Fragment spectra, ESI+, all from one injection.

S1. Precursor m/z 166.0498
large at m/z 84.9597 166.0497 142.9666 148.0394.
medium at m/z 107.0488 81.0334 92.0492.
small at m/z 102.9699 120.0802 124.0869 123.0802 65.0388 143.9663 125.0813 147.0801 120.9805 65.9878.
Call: Reads as calcium adduct ion (CaC2H12N3O3+). RT = 2.7 min

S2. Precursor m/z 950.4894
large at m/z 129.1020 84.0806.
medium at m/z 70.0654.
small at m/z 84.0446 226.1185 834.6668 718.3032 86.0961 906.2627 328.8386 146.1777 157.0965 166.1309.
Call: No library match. Formula: undetermined. Fragments with one fitting formula: 129.1020 C6H13N2O+, 86.0961 C5H12N+, 84.0806 C5H10N+, 84.0446 C4H6NO+, 70.0654 C4H8N+. Possible markers: 84.0806 (lysine or pipecolate immonium), 70.0654 (proline immonium). RT = 2.7 min

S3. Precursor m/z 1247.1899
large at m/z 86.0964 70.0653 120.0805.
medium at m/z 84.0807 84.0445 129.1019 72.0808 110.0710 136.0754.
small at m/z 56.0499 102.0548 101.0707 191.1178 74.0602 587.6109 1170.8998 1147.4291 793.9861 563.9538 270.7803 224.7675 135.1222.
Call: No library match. Formula: undetermined. Fragments with one fitting formula: 136.0754 C8H10NO+, 129.1019 C6H13N2O+, 120.0805 C8H10N+, 110.0710 C5H8N3+, 102.0548 C4H8NO2+, 101.0707 C4H9N2O+, 86.0964 C5H12N+, 84.0807 C5H10N+, 84.0445 C4H6NO+, 74.0602 C3H8NO+, 72.0808 C4H10N+, 70.0653 C4H8N+, 56.0499 C3H6N+. Possible markers: 136.0754 (tyrosine immonium), 120.0805 (phenylalanine immonium), 110.0710 (histidine immonium). RT = 4.9 min

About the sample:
Organism: Mus musculus
Acquired on: Q Exactive
Preparation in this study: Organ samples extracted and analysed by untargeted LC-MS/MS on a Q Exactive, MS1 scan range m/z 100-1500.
This injection: sex: female; material: lung
Study: ABX 3D Mouse Plates 22-28
Tags: 3DMouse
